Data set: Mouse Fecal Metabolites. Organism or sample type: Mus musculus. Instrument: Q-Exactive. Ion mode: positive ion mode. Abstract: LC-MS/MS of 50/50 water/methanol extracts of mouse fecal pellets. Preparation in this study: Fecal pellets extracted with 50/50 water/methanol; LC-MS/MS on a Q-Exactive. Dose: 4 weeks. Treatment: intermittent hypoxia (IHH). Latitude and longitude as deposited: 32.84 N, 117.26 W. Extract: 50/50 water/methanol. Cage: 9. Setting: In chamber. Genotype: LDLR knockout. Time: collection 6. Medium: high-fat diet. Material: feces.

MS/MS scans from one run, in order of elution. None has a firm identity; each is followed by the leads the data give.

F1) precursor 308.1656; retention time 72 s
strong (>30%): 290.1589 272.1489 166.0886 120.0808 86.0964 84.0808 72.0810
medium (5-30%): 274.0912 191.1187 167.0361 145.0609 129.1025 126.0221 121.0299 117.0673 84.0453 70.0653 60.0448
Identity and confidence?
Fragments with one fitting formula: 120.0808 C8H10N+, 86.0964 C5H12N+, 84.0808 C5H10N+. Formula candidates: C12H26N3O4S+ (score 0.17, explains 77%). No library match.

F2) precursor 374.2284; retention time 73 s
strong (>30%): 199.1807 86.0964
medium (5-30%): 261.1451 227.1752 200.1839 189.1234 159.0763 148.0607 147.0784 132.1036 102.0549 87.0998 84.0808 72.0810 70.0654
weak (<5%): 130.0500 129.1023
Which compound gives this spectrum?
Likely formula C17H31N3O6 ([M+H]+, ion C17H32N3O6+). (p = 1.00).
Candidates for C17H31N3O6 [M+H]+, with the chance of each: 11% Leu-Leu-Glu, CC(C)CC(N)C(=O)NC(CC(C)C)C(=O)NC(CCC(=O)O)C(=O)O; 6% Ile-Leu-Glu, CCC(C)C(N)C(=O)NC(CC(C)C)C(=O)NC(CCC(=O)O)C(=O)O; 4% Ile-Ile-Glu, CCC(C)C(N)C(=O)NC(C(=O)NC(CCC(=O)O)C(=O)O)C(C)CC; 79% other

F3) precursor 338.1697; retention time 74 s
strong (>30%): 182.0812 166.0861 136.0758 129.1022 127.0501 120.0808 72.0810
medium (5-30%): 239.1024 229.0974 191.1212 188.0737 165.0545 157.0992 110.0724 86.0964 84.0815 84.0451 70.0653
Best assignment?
Tentatively Val-Gly-Tyr, CC(C)C(N)C(=O)NCC(=O)NC(Cc1ccc(O)cc1)C(=O)O or a related isomer (C16H23N3O5, [M+H]+). (p = 0.52).
Candidates for C16H23N3O5 [M+H]+, with the chance of each: 34% Val-Gly-Tyr, CC(C)C(N)C(=O)NCC(=O)NC(Cc1ccc(O)cc1)C(=O)O; 8% Gly-Val-Tyr, CC(C)C(NC(=O)CN)C(=O)NC(Cc1ccc(O)cc1)C(=O)O; 58% other
